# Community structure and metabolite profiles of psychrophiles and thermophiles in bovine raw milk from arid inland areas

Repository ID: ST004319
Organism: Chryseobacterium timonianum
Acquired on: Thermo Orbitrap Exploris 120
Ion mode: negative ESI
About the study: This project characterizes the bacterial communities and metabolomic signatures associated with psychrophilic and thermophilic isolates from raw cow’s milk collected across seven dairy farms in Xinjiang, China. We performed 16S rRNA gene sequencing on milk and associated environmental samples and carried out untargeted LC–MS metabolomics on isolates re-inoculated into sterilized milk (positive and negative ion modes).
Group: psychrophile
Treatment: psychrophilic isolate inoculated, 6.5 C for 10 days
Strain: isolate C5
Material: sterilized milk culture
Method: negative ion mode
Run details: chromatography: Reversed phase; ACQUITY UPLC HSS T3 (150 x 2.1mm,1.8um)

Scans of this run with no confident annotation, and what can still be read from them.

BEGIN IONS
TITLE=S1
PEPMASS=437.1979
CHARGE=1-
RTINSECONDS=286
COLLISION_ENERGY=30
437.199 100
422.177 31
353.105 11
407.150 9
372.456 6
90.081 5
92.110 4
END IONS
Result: Best ion formula, uncertain: C26H29O6-. Estimated probability 0.88.
Peaks:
  353.105 = C20H17O6- (C6H12 lost)
  407.150 = C24H23O6- (C2H6 lost)
  422.177 = C25H26O6-•
  437.199 = precursor
Chance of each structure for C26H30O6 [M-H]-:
  C=CC(C)(C)c1cc2c(c(O)c1OC)OC1c3cc(CC=C(C)C)c(O)c(O)c3OCC21: 26%
  COc1cc2oc3cc(C)c(CC=C(C)C)c(O)c3c(=O)c2c(C=CC(C)(C)O)c1OC: 5%
  C=CC(C)(C)c1cc(C2COc3c(cc4c(c3O)OC(C)(C)C=C4)C2)c(O)c(O)c1OC: 4%
  something else: 65%

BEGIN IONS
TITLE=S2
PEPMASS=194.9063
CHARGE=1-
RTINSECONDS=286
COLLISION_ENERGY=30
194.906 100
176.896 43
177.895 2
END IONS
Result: Reads as inorganic or metal-containing ion. Estimated probability 0.80.

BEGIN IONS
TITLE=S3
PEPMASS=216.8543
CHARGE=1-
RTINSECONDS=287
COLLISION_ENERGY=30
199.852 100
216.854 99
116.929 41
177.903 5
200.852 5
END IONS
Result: Reads as inorganic or metal-containing ion. Estimated probability 0.80.

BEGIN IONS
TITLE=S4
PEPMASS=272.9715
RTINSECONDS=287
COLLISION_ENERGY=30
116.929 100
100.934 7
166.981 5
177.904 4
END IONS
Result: Reads as inorganic or metal-containing ion. Estimated probability 0.80. The spectrum may be mixed.

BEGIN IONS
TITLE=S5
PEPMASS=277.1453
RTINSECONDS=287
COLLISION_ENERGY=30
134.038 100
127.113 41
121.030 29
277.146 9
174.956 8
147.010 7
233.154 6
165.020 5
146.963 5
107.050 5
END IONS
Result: Likely formula C16H22O4 ([M-H]-, ion C16H21O4-). Likely class: Benzene and substituted derivatives. Estimated probability 0.98.
Peaks:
  107.050 = C7H7O-
  121.030 = C7H5O2-
  127.113 = C8H15O-
  134.038 = C8H6O2-•
  165.020 = C8H5O4-
  233.154 = C15H21O2- (CO2 lost)
  277.146 = precursor
Chance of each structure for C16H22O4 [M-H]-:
  MEHP, CCCCC(CC)COC(=O)c1ccccc1C(=O)O: 30%
  Octyl hydrogen phthalate, CCCCCCCCOC(=O)c1ccccc1C(=O)O: 11%
  something else: 59%

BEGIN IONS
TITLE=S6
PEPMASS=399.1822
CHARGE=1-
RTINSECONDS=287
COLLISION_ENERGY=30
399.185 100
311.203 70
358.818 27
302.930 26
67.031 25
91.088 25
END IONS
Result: Best ion formula, uncertain: C23H27O6-.

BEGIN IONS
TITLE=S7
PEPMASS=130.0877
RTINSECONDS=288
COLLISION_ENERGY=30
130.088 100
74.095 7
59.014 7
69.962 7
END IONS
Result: Likely formula C6H13NO2 ([M-H]-, ion C6H12NO2-).

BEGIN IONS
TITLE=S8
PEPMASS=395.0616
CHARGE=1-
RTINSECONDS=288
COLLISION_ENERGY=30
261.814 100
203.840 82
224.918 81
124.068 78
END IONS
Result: Reads as inorganic or metal-containing ion. Estimated probability 0.65.

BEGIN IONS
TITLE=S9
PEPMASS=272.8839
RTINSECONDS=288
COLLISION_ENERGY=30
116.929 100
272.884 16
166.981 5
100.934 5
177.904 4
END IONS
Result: Reads as inorganic or metal-containing ion. Estimated probability 0.80.

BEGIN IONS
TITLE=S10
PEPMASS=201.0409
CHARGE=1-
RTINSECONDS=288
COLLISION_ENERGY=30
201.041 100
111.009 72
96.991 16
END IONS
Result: Composition C8H9O6-; not identified further. A better scan would help confirm this. Estimated probability 0.95.
Peaks:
  111.009 = C5H3O3- (C3H6O3 lost)
  201.041 = precursor
Chance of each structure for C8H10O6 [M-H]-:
  2-[2-(2-ethoxy-2-oxoethyl)-3-oxooxiran-2-yl]acetic acid, CCOC(=O)CC1(CC(=O)O)OC1=O: 25%
  [5-(2-hydroxyethyl)-2-oxo-1,3-dioxol-4-yl]methyl acetate, CC(=O)OCc1oc(=O)oc1CCO: 10%
  2-(1,2-dihydroxypropyl)-1,3-dioxepine-4,7-dione, CC(O)C(O)C1OC(=O)C=CC(=O)O1: 9%
  something else: 56%

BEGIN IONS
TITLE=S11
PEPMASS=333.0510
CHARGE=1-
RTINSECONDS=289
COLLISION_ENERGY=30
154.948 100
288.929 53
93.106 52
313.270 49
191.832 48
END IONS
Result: Reads as inorganic or metal-containing ion. Estimated probability 0.65.

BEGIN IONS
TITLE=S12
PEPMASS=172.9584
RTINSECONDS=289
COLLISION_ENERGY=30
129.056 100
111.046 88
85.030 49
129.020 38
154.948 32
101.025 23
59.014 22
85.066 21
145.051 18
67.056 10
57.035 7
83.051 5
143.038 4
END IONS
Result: Neutral losses: H2O to 154.948. The spectrum may be mixed.

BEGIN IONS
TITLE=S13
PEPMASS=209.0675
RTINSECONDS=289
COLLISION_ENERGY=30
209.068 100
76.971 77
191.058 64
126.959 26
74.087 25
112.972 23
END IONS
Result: Best ion formula, uncertain: C7H13O7-. A better scan would help confirm this.

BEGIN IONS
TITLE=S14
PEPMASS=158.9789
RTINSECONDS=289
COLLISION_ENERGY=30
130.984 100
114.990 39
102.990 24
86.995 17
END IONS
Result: Reads as magnesium adduct ion (MgC3H3O6-). Estimated probability 0.86.

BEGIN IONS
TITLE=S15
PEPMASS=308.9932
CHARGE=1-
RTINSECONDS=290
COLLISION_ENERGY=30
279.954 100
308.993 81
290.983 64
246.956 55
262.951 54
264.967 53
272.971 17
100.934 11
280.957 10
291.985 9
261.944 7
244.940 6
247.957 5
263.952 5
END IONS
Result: Reads as inorganic or metal-containing ion. Estimated probability 0.80.
